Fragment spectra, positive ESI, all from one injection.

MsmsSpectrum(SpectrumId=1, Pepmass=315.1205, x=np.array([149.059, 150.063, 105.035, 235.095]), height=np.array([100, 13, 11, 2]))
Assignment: [M+H]+ of C18H18O5, probably Diethylene glycol dibenzoate, O=C(OCCOCCOC(=O)c1ccccc1)c1ccccc1. A better scan would help confirm this. Estimated probability 0.83. It comes off at 2.6 min.
Structure candidates for C18H18O5 [M+H]+, most likely first: Diethylene glycol dibenzoate, O=C(OCCOCCOC(=O)c1ccccc1)c1ccccc1 83% | other 17%
Peaks: 149.059: C9H9O2+ | 105.035: C7H5O+ benzoyl

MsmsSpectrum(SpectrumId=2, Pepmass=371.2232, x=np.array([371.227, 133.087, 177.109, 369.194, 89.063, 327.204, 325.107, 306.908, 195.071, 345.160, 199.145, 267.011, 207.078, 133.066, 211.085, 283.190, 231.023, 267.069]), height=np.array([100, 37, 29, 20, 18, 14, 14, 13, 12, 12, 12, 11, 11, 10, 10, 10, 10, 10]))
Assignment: Ion formula probably C16H35O9+. A better scan would help confirm this. It comes off at 2.5 min.

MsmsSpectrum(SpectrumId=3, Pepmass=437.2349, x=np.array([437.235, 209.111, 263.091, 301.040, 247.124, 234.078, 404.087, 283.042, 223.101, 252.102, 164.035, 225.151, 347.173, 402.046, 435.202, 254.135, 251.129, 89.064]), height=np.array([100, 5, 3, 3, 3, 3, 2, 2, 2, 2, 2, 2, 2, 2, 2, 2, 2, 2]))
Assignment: Ion formula probably C18H38NaO10+. Another ion of the same compound would help confirm this. It comes off at 2.6 min.

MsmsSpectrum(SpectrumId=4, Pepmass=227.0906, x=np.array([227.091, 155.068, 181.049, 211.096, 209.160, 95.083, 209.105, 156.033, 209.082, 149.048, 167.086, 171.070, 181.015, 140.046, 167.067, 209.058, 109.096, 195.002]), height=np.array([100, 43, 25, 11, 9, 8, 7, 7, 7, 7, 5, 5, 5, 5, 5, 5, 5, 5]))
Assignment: Ion C11H15O5+, likely [M+H]+ of C11H14O5; structure open. It comes off at 2.4 min.

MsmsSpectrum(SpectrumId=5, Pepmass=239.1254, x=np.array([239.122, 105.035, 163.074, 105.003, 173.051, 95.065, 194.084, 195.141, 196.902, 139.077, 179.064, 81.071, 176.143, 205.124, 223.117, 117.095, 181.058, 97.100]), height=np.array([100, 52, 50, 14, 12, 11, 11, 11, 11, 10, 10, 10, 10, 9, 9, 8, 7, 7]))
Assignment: Ranked ion formulas (unconfirmed): C13H19O4+ (score 0.21, explains 42%). Small ions: 97.100 C7H13+, 81.071 C6H9+. It comes off at 2.6 min.

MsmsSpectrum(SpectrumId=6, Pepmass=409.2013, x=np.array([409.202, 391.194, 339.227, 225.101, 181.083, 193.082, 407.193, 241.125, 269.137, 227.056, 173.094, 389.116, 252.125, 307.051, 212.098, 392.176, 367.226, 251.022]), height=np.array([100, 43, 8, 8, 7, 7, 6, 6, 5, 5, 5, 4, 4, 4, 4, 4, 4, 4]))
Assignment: Ranked ion formulas (unconfirmed): C17H30N4NaO6+ (score 0.15, explains 70%); C17H33N2O7S+ (score 0.08, explains 75%). Precursor loses H2O to 391.194. It comes off at 2.3 min.

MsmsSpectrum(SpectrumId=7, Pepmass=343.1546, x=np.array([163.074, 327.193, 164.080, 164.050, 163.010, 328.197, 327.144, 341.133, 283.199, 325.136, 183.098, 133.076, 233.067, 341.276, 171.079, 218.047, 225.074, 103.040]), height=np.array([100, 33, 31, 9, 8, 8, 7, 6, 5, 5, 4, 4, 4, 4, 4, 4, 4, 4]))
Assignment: Tentatively Di(propylene glycol) dibenzoate, CC(COCC(C)OC(=O)c1ccccc1)OC(=O)c1ccccc1 (C20H22O5, [M+H]+). Estimated probability 0.60. It comes off at 2.3 min.
Structure candidates for C20H22O5 [M+H]+, most likely first: Di(propylene glycol) dibenzoate, CC(COCC(C)OC(=O)c1ccccc1)OC(=O)c1ccccc1 60% | other 40%
Peaks: 163.074: C10H11O2+

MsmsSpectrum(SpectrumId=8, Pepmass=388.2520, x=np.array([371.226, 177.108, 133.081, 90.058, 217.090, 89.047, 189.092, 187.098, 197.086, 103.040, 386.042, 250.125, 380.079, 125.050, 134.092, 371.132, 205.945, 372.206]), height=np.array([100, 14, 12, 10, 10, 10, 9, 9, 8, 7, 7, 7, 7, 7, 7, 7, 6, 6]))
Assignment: [M+NH4]+ of C16H34O9, probably Octaethylene glycol, OCCOCCOCCOCCOCCOCCOCCOCCO. Likely class: Organooxygen compounds. A better scan would help confirm this. Estimated probability 0.83. It comes off at 2.5 min.
Structure candidates for C16H34O9 [M+NH4]+, most likely first: Octaethylene glycol, OCCOCCOCCOCCOCCOCCOCCOCCO 83% | other 17%
Peaks: 371.226: C16H35O9+ (NH3 lost) | 189.092: C12H13O2+ | 187.098: C9H15O4+ | 103.040: C4H7O3+

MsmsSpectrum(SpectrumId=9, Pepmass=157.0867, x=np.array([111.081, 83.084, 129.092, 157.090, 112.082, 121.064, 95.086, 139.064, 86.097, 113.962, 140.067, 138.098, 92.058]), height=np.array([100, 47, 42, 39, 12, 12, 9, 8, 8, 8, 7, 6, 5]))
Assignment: Ion C8H13O3+, likely [M+H]+ of C8H12O3; structure open. Estimated probability 0.86. It comes off at 2.6 min.
Structure candidates for C8H12O3 [M+H]+, most likely first: 3,3,5-trimethyloxane-2,6-dione, CC1CC(C)(C)C(=O)OC1=O 11% | other 89%
Peaks: 129.092: C7H13O2+ (CO lost) | 121.064: C8H9O+ (2 H2O lost) | 111.081: C7H11O+ (CH2O2 lost) | 95.086: C7H11+ (CH2O3 lost) | 83.084: C6H11+ (C2H2O3 lost)

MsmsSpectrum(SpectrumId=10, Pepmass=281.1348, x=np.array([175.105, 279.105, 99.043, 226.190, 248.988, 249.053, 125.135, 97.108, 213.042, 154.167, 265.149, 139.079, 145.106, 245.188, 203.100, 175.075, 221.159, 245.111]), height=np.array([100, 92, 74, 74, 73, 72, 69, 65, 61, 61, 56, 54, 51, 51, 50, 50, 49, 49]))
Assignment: No confident match or formula. It comes off at 2.6 min.

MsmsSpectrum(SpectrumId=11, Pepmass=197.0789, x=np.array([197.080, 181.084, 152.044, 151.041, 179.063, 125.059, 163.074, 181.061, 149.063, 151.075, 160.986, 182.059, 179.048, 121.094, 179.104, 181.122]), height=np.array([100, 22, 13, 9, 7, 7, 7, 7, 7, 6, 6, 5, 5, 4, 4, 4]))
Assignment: Ion formula probably C10H13O4+. A better scan would help confirm this. It comes off at 2.2 min.

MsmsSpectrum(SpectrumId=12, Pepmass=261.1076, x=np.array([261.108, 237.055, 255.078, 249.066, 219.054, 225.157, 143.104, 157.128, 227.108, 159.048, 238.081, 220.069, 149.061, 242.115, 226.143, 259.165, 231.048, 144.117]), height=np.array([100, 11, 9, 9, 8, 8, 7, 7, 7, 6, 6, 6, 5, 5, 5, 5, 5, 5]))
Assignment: The ion is C13H18NaO4+. Another ion of the same compound would help confirm this. It comes off at 2.6 min.

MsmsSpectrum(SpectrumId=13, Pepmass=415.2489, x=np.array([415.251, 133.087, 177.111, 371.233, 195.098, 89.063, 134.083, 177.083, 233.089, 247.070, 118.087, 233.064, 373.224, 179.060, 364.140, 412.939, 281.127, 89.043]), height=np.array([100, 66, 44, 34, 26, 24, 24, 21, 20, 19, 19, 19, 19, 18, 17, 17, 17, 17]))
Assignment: Ion formula probably C18H39O10+. A better scan would help confirm this. Some main peaks are unassigned, so the spectrum may be mixed. It comes off at 2.6 min.

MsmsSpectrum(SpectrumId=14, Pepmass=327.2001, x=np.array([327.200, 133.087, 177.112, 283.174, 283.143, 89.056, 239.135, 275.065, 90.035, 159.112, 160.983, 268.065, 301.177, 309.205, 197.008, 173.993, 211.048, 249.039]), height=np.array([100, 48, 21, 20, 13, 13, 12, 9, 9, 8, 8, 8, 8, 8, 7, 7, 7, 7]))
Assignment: Tentatively heptaethylene glycol, OCCOCCOCCOCCOCCOCCOCCO (C14H30O8, [M+H]+). It comes off at 2.3 min.

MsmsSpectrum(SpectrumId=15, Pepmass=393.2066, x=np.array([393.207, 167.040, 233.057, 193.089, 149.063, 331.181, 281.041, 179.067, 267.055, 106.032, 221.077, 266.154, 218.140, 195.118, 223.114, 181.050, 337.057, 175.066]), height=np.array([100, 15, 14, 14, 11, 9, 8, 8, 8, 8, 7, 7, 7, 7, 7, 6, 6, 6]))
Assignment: Ion formula probably C16H34NaO9+. Another ion of the same compound would help confirm this. It comes off at 2.5 min.

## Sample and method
Source given for the study: environmental samples
Mass spectrometer: maXis
Method: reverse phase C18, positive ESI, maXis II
Treatment: cadaver decomposition
Setting: temperate forest facility
Material: soil swab near human cadaver
Dataset: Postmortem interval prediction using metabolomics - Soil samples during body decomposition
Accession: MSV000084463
